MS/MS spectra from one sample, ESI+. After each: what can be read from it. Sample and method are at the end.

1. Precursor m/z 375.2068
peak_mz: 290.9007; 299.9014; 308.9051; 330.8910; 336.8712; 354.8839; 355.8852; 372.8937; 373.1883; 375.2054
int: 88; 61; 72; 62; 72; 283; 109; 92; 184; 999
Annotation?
Best ion formula, uncertain: C24H27N2O2+. A better scan would help confirm this. Retention 283 s.

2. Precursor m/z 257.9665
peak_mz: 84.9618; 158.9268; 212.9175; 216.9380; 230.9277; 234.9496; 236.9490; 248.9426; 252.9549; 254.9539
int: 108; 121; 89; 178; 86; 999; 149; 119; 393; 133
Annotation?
Likely inorganic or metal-containing ion. Retention 288 s.

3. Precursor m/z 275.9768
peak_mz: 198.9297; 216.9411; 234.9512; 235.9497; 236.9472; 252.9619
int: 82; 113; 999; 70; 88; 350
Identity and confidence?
Likely inorganic or metal-containing ion. Retention 297 s.

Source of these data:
Organism or sample type: Mus musculus
Instrument: impact
Preparation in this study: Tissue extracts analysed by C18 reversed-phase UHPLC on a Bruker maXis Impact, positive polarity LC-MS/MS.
Sample: method: C18 RP-UHPLC positive maXis Impact; treatment: Candida colonization; material: uterus
MassIVE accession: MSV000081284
